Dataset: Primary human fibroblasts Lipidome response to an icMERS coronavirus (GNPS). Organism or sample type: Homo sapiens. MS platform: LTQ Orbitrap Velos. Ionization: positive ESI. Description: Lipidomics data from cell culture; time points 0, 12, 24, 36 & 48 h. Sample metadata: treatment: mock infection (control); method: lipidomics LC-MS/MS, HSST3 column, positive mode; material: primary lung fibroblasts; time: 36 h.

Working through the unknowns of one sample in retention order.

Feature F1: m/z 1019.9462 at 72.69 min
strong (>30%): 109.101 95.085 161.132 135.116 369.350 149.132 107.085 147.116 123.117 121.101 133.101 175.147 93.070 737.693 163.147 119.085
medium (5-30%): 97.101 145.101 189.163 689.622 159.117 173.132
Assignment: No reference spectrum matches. No formula scored well. Fragments with one fitting formula: 173.132 C13H17+, 163.147 C12H19+, 161.132 C12H17+, 159.117 C12H15+, 149.132 C11H17+, 147.116 C11H15+, 145.101 C11H13+, 135.116 C10H15+, 133.101 C10H13+, 123.117 C9H15+, 121.101 C9H13+, 119.085 C9H11+, 109.101 C8H13+, 107.085 C8H11+, 97.101 C7H13+, 95.085 C7H11+, 93.070 C7H9+.

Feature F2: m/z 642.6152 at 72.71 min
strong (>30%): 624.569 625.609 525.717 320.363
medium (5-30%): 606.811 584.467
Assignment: Ion formula probably C43H80NO2+.

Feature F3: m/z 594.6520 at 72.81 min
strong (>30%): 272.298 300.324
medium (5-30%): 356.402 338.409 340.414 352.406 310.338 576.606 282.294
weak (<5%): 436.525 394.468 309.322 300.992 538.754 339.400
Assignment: Composition C40H84NO+; not identified further. This scan alone may not settle the call.

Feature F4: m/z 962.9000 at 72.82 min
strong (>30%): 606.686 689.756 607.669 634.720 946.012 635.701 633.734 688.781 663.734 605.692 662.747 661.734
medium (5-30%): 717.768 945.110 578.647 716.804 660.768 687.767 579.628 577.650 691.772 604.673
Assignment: Ion formula probably C61H118NO6+. The selected precursor is its M+2 isotope peak. (p = 0.72)

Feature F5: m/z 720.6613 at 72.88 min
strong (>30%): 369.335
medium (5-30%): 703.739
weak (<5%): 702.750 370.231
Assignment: Ion formula probably C49H86NO2+. This scan alone may not settle the call.

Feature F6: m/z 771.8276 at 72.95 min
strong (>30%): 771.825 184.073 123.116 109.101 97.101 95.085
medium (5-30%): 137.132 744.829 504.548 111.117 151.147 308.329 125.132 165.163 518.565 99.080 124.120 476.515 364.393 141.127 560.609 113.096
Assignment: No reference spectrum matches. No formula scored well. Fragments with one fitting formula: 165.163 C12H21+, 151.147 C11H19+, 137.132 C10H17+, 125.132 C9H17+, 123.116 C9H15+, 111.117 C8H15+, 109.101 C8H13+, 97.101 C7H13+, 95.085 C7H11+.

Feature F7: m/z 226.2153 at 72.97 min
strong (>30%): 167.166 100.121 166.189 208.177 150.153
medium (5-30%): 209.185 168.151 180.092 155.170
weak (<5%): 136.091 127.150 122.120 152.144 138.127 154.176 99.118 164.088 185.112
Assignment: Ion formula probably C14H28NO+. Much of the strong signal is not assigned to this ion.

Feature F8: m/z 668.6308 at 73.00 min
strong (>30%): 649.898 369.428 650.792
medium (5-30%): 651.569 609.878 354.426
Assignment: Ion formula probably C45H82NO2+. This scan alone may not settle the call.

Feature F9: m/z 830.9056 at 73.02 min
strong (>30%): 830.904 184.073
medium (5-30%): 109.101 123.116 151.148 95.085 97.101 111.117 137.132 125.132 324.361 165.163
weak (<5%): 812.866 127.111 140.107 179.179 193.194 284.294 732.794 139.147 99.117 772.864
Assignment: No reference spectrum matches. No formula scored well. Fragments with one fitting formula: 165.163 C12H21+, 151.148 C11H19+, 137.132 C10H17+, 125.132 C9H17+, 123.116 C9H15+, 111.117 C8H15+, 109.101 C8H13+, 97.101 C7H13+, 95.085 C7H11+.

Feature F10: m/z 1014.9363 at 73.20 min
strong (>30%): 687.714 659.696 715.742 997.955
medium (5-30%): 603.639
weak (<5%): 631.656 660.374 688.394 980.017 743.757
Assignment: Ion formula probably C65H124NO6+.

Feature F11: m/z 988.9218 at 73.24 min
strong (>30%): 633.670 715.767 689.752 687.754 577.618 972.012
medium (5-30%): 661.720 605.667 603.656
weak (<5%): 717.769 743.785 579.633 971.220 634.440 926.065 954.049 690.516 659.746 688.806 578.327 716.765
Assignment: Ion formula probably C63H122NO6+.

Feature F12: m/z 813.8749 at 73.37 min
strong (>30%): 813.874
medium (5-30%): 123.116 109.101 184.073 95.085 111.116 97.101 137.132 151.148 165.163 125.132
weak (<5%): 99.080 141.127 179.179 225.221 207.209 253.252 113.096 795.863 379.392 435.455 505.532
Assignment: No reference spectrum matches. No formula scored well. Fragments with one fitting formula: 165.163 C12H21+, 151.148 C11H19+, 137.132 C10H17+, 125.132 C9H17+, 123.116 C9H15+, 111.116 C8H15+, 109.101 C8H13+, 97.101 C7H13+, 95.085 C7H11+.

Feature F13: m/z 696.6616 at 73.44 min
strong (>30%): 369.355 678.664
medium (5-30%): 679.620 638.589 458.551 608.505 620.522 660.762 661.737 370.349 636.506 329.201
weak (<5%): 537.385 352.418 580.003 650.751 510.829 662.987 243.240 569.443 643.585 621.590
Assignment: Ion formula probably C47H86NO2+.

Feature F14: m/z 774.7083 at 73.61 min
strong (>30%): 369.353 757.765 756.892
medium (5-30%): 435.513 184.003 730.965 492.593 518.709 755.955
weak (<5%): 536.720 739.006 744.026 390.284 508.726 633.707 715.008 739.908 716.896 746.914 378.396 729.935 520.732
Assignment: Likely the lipid CE 26:4 (C53H88O2, [M+NH4]+).

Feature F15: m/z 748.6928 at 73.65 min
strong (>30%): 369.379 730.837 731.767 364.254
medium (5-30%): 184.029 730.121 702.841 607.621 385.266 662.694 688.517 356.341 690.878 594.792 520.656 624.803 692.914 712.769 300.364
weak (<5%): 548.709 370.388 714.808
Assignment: Ion formula probably C51H90NO2+. This scan alone may not settle the call.

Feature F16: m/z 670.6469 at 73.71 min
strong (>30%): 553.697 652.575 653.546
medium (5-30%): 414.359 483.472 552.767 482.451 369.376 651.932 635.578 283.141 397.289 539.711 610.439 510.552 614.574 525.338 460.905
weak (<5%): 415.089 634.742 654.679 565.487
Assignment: Ion formula probably C45H84NO2+. This scan alone may not settle the call.

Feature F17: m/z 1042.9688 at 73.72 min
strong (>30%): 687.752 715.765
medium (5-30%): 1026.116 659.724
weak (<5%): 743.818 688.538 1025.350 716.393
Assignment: Ion formula probably C67H128NO6+.

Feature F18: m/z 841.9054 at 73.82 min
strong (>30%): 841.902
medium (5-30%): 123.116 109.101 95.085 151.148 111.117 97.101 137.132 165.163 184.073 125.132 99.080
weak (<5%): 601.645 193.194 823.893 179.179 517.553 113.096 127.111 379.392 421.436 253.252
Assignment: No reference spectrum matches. No formula scored well. Neutral losses: H2O to 823.893. Fragments with one fitting formula: 165.163 C12H21+, 151.148 C11H19+, 137.132 C10H17+, 125.132 C9H17+, 123.116 C9H15+, 111.117 C8H15+, 109.101 C8H13+, 97.101 C7H13+, 95.085 C7H11+.

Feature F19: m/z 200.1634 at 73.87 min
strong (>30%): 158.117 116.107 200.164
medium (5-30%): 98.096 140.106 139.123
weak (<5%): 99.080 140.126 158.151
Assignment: Likely formula C11H21NO2 ([M+H]+, ion C11H22NO2+). (p = 0.74).
Peak formulas, by exact mass: 200.164 C11H22NO2+ precursor; 158.117 C8H16NO2+ (C3H6 lost); 140.106 C8H14NO+ (C3H8O lost); 116.107 C6H14NO+ (C5H8O lost); 98.096 C6H12N+

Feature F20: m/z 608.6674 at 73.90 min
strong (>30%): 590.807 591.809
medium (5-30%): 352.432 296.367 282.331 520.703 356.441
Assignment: Ion formula probably C41H86NO+. This scan alone may not settle the call.

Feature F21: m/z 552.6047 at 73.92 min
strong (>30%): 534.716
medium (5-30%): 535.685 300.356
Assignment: Likely inorganic or metal-containing ion. (p = 0.80)

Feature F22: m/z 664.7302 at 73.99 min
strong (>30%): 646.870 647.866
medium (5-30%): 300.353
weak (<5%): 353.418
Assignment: Likely inorganic or metal-containing ion. This scan alone may not settle the call. (p = 0.77)
